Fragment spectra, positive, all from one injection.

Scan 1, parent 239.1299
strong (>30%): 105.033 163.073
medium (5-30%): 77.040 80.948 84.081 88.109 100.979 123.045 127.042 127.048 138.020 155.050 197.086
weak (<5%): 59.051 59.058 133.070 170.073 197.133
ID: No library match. No confident formula. Fragments with one fitting formula: 123.045 C7H7O2+, 84.081 C5H10N+. Elutes at 9.5 min.

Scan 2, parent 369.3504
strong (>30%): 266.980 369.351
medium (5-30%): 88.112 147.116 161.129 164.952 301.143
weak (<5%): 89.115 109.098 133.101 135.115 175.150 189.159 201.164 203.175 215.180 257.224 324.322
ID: Tentative composition C27H45+. This scan alone may not settle the call. Elutes at 9.5 min.

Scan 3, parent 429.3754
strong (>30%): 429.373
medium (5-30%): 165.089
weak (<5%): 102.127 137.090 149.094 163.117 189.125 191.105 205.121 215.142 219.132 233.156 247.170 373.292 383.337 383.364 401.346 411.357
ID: Tentative composition C29H49O2+. Elutes at 9.5 min.

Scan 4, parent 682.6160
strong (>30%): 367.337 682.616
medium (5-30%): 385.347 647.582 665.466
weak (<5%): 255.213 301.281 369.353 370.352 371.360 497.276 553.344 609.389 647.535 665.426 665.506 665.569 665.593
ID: Probably CE 18:2;O, C45H76O3, as [M+NH4]+. This scan alone may not settle the call. Elutes at 9.5 min.
Peak assignments: 367.337 = C27H43+; 369.353 = C27H45+; 385.347 = C27H45O+; 682.616 = C45H80NO3+ (precursor)

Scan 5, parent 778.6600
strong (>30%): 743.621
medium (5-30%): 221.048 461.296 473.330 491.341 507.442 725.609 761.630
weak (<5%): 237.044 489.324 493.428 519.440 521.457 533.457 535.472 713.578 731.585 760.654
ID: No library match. No confident formula. Mass differences fit NH3 to 761.630, H2O + NH3 to 743.621. Elutes at 9.8 min.

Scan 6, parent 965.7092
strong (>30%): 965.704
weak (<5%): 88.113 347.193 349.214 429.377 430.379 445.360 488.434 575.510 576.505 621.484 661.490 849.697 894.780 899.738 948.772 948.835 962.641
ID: Tentative composition C61H98KO6+. Another ion of the same compound would help confirm this. Elutes at 10.1 min.

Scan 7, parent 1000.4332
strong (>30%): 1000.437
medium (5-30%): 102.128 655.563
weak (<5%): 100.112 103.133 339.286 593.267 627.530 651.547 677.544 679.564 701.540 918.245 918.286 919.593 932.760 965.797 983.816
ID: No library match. No confident formula. Fragments with one fitting formula: 102.128 C6H16N+, 100.112 C6H14N+. Elutes at 10.5 min.

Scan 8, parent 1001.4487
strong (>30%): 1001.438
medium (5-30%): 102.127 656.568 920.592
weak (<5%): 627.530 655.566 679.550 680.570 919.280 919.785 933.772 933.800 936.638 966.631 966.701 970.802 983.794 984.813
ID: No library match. No confident formula. Fragments with one fitting formula: 102.127 C6H16N+. Elutes at 10.6 min.

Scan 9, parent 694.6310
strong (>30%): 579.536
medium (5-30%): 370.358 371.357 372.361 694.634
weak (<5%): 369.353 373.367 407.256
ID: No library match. Formula candidates: C43H84NO5+, score 0.36. Elutes at 10.7 min.

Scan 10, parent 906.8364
strong (>30%): 906.834
medium (5-30%): 604.536 605.541 606.548 607.551
weak (<5%): 577.510 578.520 579.525 580.529 581.534 603.533 608.562 609.565 631.560 632.561 633.565 889.807
ID: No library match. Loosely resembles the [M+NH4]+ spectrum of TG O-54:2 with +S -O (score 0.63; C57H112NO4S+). No confident formula. Mass differences fit NH3 to 889.807. Elutes at 10.7 min.

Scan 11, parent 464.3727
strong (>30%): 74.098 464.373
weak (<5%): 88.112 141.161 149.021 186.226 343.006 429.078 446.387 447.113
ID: Tentative composition C28H50NO4+. This scan alone may not settle the call. Elutes at 10.9 min.

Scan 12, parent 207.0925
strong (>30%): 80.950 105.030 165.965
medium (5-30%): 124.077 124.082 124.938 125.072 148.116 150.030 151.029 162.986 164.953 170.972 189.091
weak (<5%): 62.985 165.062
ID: Likely calcium adduct ion: CaC8H18NONa+. Elutes at 11.3 min.

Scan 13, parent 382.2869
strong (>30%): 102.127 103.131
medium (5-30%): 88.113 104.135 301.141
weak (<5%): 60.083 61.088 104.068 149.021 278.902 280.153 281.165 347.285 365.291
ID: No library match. No confident formula. Fragments with one fitting formula: 102.127 C6H16N+, 88.113 C5H14N+. Elutes at 11.4 min.

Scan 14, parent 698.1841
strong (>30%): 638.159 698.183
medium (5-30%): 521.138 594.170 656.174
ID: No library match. No confident formula. Mass differences fit C2H2O to 656.174, C2H4O2 to 638.159. Elutes at 11.5 min.

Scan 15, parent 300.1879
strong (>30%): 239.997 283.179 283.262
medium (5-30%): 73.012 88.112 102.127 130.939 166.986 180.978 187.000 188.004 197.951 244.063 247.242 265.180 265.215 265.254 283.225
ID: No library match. No confident formula. Fragments with one fitting formula: 102.127 C6H16N+, 88.112 C5H14N+. Elutes at 12.1 min.

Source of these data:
Sample origin: Mus musculus
Strain: C57BL/6
Time: 24 weeks of age
Material: plasma
Treatment: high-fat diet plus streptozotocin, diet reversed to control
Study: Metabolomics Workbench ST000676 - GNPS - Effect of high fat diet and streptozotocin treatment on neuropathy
